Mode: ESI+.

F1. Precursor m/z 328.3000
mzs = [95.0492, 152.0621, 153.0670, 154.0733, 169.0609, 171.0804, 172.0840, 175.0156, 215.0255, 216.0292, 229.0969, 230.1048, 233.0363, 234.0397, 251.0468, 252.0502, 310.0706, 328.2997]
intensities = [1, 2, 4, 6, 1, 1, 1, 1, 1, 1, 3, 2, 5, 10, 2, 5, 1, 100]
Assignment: Fragments with one fitting formula: 95.0492 C6H7O+. Formula: undetermined. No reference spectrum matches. It comes off at 613 s.

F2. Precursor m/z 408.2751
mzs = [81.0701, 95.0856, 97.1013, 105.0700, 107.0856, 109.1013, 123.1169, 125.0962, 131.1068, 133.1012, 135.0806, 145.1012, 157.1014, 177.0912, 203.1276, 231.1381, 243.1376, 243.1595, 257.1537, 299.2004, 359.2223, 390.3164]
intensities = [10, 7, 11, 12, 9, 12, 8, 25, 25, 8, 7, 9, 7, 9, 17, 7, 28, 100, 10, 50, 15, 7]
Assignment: Ion C23H38NO5+, likely [M+NH4]+ of C23H34O5; structure open. It comes off at 613 s.
Peak formulas, by exact mass: m/z 359.2223 C22H31O4+ loss of CH7NO; m/z 299.2004 C20H27O2+ loss of C3H11NO3; m/z 243.1595 C13H23O4+ loss of C10H15NO; m/z 231.1381 C15H19O2+ loss of C8H19NO3; m/z 203.1276 C10H19O4+; m/z 177.0912 C11H13O2+; m/z 157.1014 C12H13+; m/z 145.1012 C11H13+; m/z 135.0806 C9H11O+; m/z 133.1012 C10H13+; m/z 131.1068 C7H15O2+; m/z 125.0962 C8H13O+; m/z 123.1169 C9H15+; m/z 109.1013 C8H13+; m/z 107.0856 C8H11+; m/z 105.0700 C8H9+; m/z 97.1013 C7H13+; m/z 95.0856 C7H11+; m/z 81.0701 C6H9+

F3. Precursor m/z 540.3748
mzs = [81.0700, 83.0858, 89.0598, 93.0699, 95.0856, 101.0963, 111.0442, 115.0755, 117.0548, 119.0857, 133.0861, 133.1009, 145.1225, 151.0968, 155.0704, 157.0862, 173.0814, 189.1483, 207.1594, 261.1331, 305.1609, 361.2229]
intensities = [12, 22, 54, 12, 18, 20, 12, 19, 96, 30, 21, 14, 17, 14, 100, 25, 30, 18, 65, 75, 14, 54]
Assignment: Tentatively bis[2-[2-(2-butoxyethoxy)ethoxy]ethyl] hexanedioate, CCCCOCCOCCOCCOC(=O)CCCCC(=O)OCCOCCOCCOCCCC or a related isomer (C26H50O10, [M+NH4]+). It comes off at 614 s.
Structure candidates for C26H50O10 [M+NH4]+, most likely first: bis[2-[2-(2-butoxyethoxy)ethoxy]ethyl] hexanedioate, CCCCOCCOCCOCCOC(=O)CCCCC(=O)OCCOCCOCCOCCCC: 23%; something else: 77%
Peak formulas, by exact mass: m/z 261.1331 C12H21O6+; m/z 207.1594 C10H23O4+; m/z 189.1483 C10H21O3+; m/z 173.0814 C8H13O4+; m/z 157.0862 C8H13O3+; m/z 155.0704 C8H11O3+; m/z 151.0968 C6H15O4+; m/z 145.1225 C8H17O2+; m/z 133.1009 C10H13+; m/z 133.0861 C6H13O3+; m/z 119.0857 C9H11+; m/z 117.0548 C5H9O3+; m/z 115.0755 C6H11O2+; m/z 111.0442 C6H7O2+; m/z 101.0963 C6H13O+; m/z 95.0856 C7H11+; m/z 93.0699 C7H9+; m/z 89.0598 C4H9O2+; m/z 83.0858 C6H11+; m/z 81.0700 C6H9+

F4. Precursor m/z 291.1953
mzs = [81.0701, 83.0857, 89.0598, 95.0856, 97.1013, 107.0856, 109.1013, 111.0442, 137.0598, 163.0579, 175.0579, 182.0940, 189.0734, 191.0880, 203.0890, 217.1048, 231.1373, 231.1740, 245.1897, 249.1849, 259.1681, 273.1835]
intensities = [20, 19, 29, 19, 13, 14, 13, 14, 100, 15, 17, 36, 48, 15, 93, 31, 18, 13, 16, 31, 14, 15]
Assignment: Tentative composition C18H27O3+. It comes off at 616 s.
Peak formulas, by exact mass: m/z 249.1849 C16H25O2+ loss of C2H2O; m/z 245.1897 C17H25O+ loss of CH2O2; m/z 231.1740 C16H23O+ loss of C2H4O2; m/z 231.1373 C15H19O2+ loss of C3H8O; m/z 182.0940 C10H14O3+•; m/z 137.0598 C8H9O2+ loss of C10H18O; m/z 111.0442 C6H7O2+ loss of C12H20O; m/z 109.1013 C8H13+ loss of C10H14O3; m/z 107.0856 C8H11+ loss of C10H16O3; m/z 97.1013 C7H13+ loss of C11H14O3; m/z 95.0856 C7H11+ loss of C11H16O3; m/z 83.0857 C6H11+; m/z 81.0701 C6H9+

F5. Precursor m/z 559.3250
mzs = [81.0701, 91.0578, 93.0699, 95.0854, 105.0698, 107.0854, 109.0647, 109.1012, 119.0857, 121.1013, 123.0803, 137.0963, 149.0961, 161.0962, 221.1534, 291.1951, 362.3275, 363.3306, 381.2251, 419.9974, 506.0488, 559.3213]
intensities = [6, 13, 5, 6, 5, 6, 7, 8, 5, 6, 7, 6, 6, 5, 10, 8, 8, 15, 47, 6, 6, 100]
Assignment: Fragments with one fitting formula: 149.0961 C10H13O+, 137.0963 C9H13O+, 123.0803 C8H11O+, 121.1013 C9H13+, 119.0857 C9H11+, 109.1012 C8H13+, 109.0647 C7H9O+, 107.0854 C8H11+, 105.0698 C8H9+, 95.0854 C7H11+, 93.0699 C7H9+, 81.0701 C6H9+. Formula: undetermined. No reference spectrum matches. It comes off at 618 s.

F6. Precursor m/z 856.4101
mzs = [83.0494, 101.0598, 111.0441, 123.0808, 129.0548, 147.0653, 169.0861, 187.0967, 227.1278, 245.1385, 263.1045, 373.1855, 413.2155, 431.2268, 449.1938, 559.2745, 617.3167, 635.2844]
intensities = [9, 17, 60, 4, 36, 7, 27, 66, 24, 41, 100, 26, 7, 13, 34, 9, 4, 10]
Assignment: Fragments with one fitting formula: 169.0861 C9H13O3+, 147.0653 C6H11O4+, 129.0548 C6H9O3+, 111.0441 C6H7O2+, 101.0598 C5H9O2+, 83.0494 C5H7O+. Formula: undetermined. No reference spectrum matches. It comes off at 620 s.

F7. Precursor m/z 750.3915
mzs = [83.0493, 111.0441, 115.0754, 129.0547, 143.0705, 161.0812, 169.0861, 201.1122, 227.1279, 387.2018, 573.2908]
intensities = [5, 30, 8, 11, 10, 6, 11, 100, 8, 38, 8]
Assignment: Ion C35H60NO16+, likely [M+NH4]+ of C35H56O16; structure open. Class: Carboxylic acids and derivatives. It comes off at 620 s.
Peak formulas, by exact mass: m/z 573.2908 C28H45O12+ loss of C7H15NO4; m/z 387.2018 C19H31O8+; m/z 227.1279 C12H19O4+; m/z 201.1122 C10H17O4+; m/z 169.0861 C9H13O3+; m/z 161.0812 C7H13O4+; m/z 143.0705 C7H11O3+; m/z 129.0547 C6H9O3+; m/z 115.0754 C6H11O2+; m/z 111.0441 C6H7O2+; m/z 83.0493 C5H7O+

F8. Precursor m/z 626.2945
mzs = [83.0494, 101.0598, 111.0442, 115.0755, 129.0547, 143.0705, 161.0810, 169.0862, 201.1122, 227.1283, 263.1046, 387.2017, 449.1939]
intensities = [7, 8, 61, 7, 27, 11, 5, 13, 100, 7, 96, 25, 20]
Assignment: Tentative composition C28H49ClNO12+. It comes off at 621 s.
Peak formulas, by exact mass: m/z 449.1939 C21H34ClO8+ loss of C7H15NO4; m/z 387.2017 C19H31O8+; m/z 263.1046 C12H20ClO4+; m/z 227.1283 C12H19O4+; m/z 201.1122 C10H17O4+; m/z 169.0862 C9H13O3+; m/z 161.0810 C7H13O4+; m/z 143.0705 C7H11O3+; m/z 129.0547 C6H9O3+; m/z 115.0755 C6H11O2+; m/z 111.0442 C6H7O2+; m/z 101.0598 C5H9O2+; m/z 83.0494 C5H7O+

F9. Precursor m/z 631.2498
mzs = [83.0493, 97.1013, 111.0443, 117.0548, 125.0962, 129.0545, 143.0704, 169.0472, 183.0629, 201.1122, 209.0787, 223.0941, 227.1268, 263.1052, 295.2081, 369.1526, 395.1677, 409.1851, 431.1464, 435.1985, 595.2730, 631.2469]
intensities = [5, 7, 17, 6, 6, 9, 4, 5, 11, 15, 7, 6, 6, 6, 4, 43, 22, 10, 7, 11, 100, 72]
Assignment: Tentative composition C28H45ClNaO12+. It comes off at 622 s.
Peak formulas, by exact mass: m/z 631.2469 C28H45ClNaO12+ (precursor); m/z 595.2730 C28H44NaO12+ loss of HCl; m/z 431.1464 C20H28ClO8+; m/z 409.1851 C21H29O8+; m/z 395.1677 C18H28NaO8+; m/z 369.1526 C16H26NaO8+; m/z 223.0941 C10H16NaO4+; m/z 209.0787 C9H14NaO4+; m/z 201.1122 C10H17O4+; m/z 183.0629 C7H12NaO4+; m/z 169.0472 C6H10NaO4+; m/z 143.0704 C7H11O3+; m/z 129.0545 C6H9O3+; m/z 125.0962 C8H13O+; m/z 117.0548 C5H9O3+; m/z 111.0443 C6H7O2+; m/z 97.1013 C7H13+; m/z 83.0493 C5H7O+

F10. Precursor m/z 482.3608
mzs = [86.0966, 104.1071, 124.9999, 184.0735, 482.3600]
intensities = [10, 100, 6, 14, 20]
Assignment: Likely the lipid LPC O-16:0 (C24H52NO6P, [M+H]+). It comes off at 622 s.
Peak formulas, by exact mass: m/z 482.3600 C24H53NO6P+ (precursor); m/z 184.0735 C5H15NO4P+; m/z 124.9999 C2H6O4P+; m/z 104.1071 C5H14NO+; m/z 86.0966 C5H12N+

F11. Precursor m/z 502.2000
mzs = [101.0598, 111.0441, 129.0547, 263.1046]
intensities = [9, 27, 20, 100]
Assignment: Fragments with one fitting formula: 129.0547 C6H9O3+, 111.0441 C6H7O2+, 101.0598 C5H9O2+. Tentative formulas, best first: C26H33NO7P+, score 0.23. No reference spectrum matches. It comes off at 623 s.

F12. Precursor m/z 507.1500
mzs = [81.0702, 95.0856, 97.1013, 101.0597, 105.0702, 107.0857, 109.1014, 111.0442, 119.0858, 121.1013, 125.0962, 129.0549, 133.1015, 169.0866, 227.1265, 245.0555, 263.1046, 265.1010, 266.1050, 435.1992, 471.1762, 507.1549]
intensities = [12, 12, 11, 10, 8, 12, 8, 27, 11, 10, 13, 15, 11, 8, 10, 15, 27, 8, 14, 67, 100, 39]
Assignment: Fragments with one fitting formula: 133.1015 C10H13+, 129.0549 C6H9O3+, 125.0962 C8H13O+, 121.1013 C9H13+, 119.0858 C9H11+, 111.0442 C6H7O2+, 109.1014 C8H13+, 107.0857 C8H11+, 105.0702 C8H9+, 101.0597 C5H9O2+, 97.1013 C7H13+, 95.0856 C7H11+, 81.0702 C6H9+. Formula: undetermined. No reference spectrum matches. It comes off at 623 s.

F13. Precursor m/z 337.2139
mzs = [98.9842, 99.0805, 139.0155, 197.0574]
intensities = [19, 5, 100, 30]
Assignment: Tentative composition C16H34O5P+. This ion alone may not settle the call. It comes off at 624 s.
Peak formulas, by exact mass: m/z 197.0574 C6H14O5P+ loss of C10H20; m/z 139.0155 C3H8O4P+ loss of C13H26O; m/z 99.0805 C6H11O+; m/z 98.9842 H4O4P+

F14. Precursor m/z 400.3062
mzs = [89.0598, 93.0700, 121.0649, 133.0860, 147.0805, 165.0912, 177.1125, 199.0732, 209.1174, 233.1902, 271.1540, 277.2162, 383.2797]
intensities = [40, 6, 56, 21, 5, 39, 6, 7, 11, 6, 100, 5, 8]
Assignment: Likely Triton X-45(n=4), CC(C)(C)CC(C)(C)c1ccc(OCCOCCOCCOCCO)cc1 (C22H38O5, [M+NH4]+). It comes off at 625 s.
Structure candidates for C22H38O5 [M+NH4]+, most likely first: Triton X-45(n=4), CC(C)(C)CC(C)(C)c1ccc(OCCOCCOCCOCCO)cc1: 79%; something else: 21%
Peak formulas, by exact mass: m/z 383.2797 C22H39O5+ loss of NH3; m/z 271.1540 C14H23O5+ loss of C8H19N; m/z 209.1174 C12H17O3+ loss of C10H25NO2; m/z 165.0912 C10H13O2+; m/z 147.0805 C10H11O+; m/z 121.0649 C8H9O+; m/z 93.0700 C7H9+

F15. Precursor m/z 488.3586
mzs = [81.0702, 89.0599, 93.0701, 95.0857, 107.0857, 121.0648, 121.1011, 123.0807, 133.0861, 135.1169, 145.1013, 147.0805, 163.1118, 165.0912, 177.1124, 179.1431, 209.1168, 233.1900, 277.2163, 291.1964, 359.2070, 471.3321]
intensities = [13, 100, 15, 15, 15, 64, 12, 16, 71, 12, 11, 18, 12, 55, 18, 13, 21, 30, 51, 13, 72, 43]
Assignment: Tentatively CC(C)(C)CC(C)(C)c1ccc(OCCOCCOCCOCCOCCOCCO)cc1 (C26H46O7, [M+NH4]+). Class: Benzene and substituted derivatives. It comes off at 626 s.
Structure candidates for C26H46O7 [M+NH4]+, most likely first: CC(C)(C)CC(C)(C)c1ccc(OCCOCCOCCOCCOCCOCCO)cc1: 51%; something else: 49%
Peak formulas, by exact mass: m/z 471.3321 C26H47O7+ loss of NH3; m/z 359.2070 C18H31O7+ loss of C8H19N; m/z 233.1900 C16H25O+; m/z 209.1168 C12H17O3+; m/z 179.1431 C12H19O+; m/z 165.0912 C10H13O2+; m/z 163.1118 C11H15O+; m/z 147.0805 C10H11O+; m/z 145.1013 C11H13+; m/z 135.1169 C10H15+; m/z 123.0807 C8H11O+; m/z 121.1011 C9H13+; m/z 121.0648 C8H9O+; m/z 107.0857 C8H11+; m/z 95.0857 C7H11+; m/z 93.0701 C7H9+; m/z 81.0702 C6H9+

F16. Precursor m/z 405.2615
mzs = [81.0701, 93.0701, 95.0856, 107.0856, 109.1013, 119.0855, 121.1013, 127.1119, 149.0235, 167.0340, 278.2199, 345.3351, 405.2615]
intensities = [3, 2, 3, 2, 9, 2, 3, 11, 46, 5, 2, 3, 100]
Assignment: Tentatively Triton X-45(n=4), CC(C)(C)CC(C)(C)c1ccc(OCCOCCOCCOCCO)cc1 (C22H38O5, [M+Na]+). This ion alone may not settle the call. It comes off at 626 s.
Peak formulas, by exact mass: m/z 405.2615 C22H38NaO5+ (precursor); m/z 167.0340 C8H7O4+; m/z 149.0235 C8H5O3+; m/z 127.1119 C8H15O+; m/z 121.1013 C9H13+; m/z 119.0855 C9H11+; m/z 109.1013 C8H13+; m/z 107.0856 C8H11+; m/z 95.0856 C7H11+; m/z 93.0701 C7H9+; m/z 81.0701 C6H9+

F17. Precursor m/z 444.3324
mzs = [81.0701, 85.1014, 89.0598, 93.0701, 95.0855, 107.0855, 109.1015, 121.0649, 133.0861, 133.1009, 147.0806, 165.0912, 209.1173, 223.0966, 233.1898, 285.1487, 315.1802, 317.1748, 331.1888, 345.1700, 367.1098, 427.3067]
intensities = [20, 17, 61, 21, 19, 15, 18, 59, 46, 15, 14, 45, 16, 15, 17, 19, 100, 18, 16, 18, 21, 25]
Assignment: Tentatively CC(C)(C)CC(C)(C)c1ccc(OCCOCCOCCOCCOCCO)cc1 (C24H42O6, [M+NH4]+). It comes off at 627 s.
Structure candidates for C24H42O6 [M+NH4]+, most likely first: CC(C)(C)CC(C)(C)c1ccc(OCCOCCOCCOCCOCCO)cc1: 51%; something else: 49%
Peak formulas, by exact mass: m/z 427.3067 C24H43O6+ loss of NH3; m/z 315.1802 C16H27O6+ loss of C8H19N; m/z 233.1898 C16H25O+; m/z 223.0966 C12H15O4+; m/z 209.1173 C12H17O3+; m/z 165.0912 C10H13O2+; m/z 147.0806 C10H11O+; m/z 133.1009 C10H13+; m/z 121.0649 C8H9O+; m/z 109.1015 C8H13+; m/z 107.0855 C8H11+; m/z 95.0855 C7H11+; m/z 93.0701 C7H9+; m/z 85.1014 C6H13+; m/z 81.0701 C6H9+

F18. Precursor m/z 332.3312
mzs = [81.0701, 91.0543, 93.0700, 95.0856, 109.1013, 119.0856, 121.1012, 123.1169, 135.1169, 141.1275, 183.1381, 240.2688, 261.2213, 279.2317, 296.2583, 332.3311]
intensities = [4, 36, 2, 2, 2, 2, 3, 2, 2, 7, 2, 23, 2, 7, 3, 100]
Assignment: Tentatively Benzyl-dimethyl-tetradecylammonium, CCCCCCCCCCCCCC[N+](C)(C)Cc1ccccc1 or a related isomer (C23H42N, [M]+). Class: Benzene and substituted derivatives. It comes off at 628 s.
Structure candidates for C23H42N [M]+, most likely first: Benzyl-dimethyl-tetradecylammonium, CCCCCCCCCCCCCC[N+](C)(C)Cc1ccccc1: 62%; something else: 38%
Peak formulas, by exact mass: m/z 332.3311 C23H42N+ (precursor); m/z 240.2688 C16H34N+ loss of C7H8; m/z 135.1169 C10H15+ loss of C13H27N; m/z 123.1169 C9H15+; m/z 121.1012 C9H13+; m/z 119.0856 C9H11+; m/z 109.1013 C8H13+; m/z 95.0856 C7H11+; m/z 93.0700 C7H9+; m/z 91.0543 C7H7+; m/z 81.0701 C6H9+

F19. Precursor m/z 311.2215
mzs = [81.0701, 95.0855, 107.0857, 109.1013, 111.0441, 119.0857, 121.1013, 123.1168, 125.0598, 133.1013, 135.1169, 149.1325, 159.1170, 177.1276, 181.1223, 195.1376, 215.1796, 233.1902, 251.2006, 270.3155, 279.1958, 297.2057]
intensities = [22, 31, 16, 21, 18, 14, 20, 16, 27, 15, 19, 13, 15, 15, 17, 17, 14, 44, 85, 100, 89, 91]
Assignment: Ion C18H31O4+, likely [M+H]+ of C18H30O4; structure open. It comes off at 628 s.
Peak formulas, by exact mass: m/z 297.2057 C17H29O4+ loss of CH2; m/z 279.1958 C17H27O3+ loss of CH4O; m/z 251.2006 C16H27O2+ loss of C2H4O2; m/z 233.1902 C16H25O+ loss of C2H6O3; m/z 215.1796 C16H23+ loss of C2H8O4; m/z 195.1376 C12H19O2+ loss of C6H12O2; m/z 181.1223 C11H17O2+ loss of C7H14O2; m/z 177.1276 C12H17O+ loss of C6H14O3; m/z 159.1170 C12H15+ loss of C6H16O4; m/z 149.1325 C11H17+ loss of C7H14O4; m/z 135.1169 C10H15+ loss of C8H16O4; m/z 133.1013 C10H13+ loss of C8H18O4; m/z 125.0598 C7H9O2+ loss of C11H22O2; m/z 123.1168 C9H15+ loss of C9H16O4; m/z 121.1013 C9H13+ loss of C9H18O4; m/z 119.0857 C9H11+ loss of C9H20O4; m/z 111.0441 C6H7O2+; m/z 109.1013 C8H13+; m/z 107.0857 C8H11+; m/z 95.0855 C7H11+; m/z 81.0701 C6H9+

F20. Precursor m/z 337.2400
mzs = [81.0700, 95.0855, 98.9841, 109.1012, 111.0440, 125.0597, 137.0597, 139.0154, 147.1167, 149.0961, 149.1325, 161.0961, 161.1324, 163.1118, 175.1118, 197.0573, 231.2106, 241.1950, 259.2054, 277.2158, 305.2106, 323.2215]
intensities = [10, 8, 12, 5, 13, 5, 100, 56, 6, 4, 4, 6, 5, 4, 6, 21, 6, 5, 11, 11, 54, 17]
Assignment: Fragments with one fitting formula: 161.1324 C12H17+, 147.1167 C11H15+, 125.0597 C7H9O2+, 111.0440 C6H7O2+, 109.1012 C8H13+, 95.0855 C7H11+, 81.0700 C6H9+. Formula: undetermined. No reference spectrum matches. It comes off at 628 s.

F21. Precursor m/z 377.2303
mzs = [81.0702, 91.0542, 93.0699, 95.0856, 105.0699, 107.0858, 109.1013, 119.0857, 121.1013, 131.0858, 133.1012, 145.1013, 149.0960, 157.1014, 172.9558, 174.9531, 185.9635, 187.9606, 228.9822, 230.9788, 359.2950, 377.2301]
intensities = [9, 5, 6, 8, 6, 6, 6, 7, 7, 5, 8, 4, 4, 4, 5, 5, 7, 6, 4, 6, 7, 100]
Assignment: Tentative composition C20H34NaO5+. It comes off at 629 s.
Peak formulas, by exact mass: m/z 377.2301 C20H34NaO5+ (precursor); m/z 157.1014 C12H13+; m/z 149.0960 C10H13O+; m/z 145.1013 C11H13+; m/z 133.1012 C10H13+; m/z 131.0858 C10H11+; m/z 121.1013 C9H13+; m/z 119.0857 C9H11+; m/z 109.1013 C8H13+; m/z 107.0858 C8H11+; m/z 105.0699 C8H9+; m/z 95.0856 C7H11+; m/z 93.0699 C7H9+; m/z 91.0542 C7H7+; m/z 81.0702 C6H9+

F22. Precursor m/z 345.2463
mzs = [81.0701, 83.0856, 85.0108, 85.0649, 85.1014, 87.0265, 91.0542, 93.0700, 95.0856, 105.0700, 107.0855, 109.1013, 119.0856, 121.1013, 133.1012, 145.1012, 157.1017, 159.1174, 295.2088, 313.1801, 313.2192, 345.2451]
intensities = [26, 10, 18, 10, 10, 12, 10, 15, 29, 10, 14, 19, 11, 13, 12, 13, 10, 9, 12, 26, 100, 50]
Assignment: Losses from the precursor: CH4O to 313.2192. Fragments with one fitting formula: 145.1012 C11H13+, 133.1012 C10H13+, 121.1013 C9H13+, 119.0856 C9H11+, 109.1013 C8H13+, 107.0855 C8H11+, 105.0700 C8H9+, 95.0856 C7H11+, 93.0700 C7H9+, 91.0542 C7H7+, 85.1014 C6H13+, 85.0649 C5H9O+, 83.0856 C6H11+, 81.0701 C6H9+. Tentative formulas, best first: C19H37O3S+, score 0.48. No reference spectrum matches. It comes off at 631 s.

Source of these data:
Source given for the study: environmental samples
Mass spectrometer: Q Exactive
Study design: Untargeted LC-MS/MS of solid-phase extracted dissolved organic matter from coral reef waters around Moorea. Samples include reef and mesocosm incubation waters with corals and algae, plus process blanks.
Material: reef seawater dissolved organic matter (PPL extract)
Extract: solid-phase extraction (PPL)
Setting: coral reef, Moorea
Study: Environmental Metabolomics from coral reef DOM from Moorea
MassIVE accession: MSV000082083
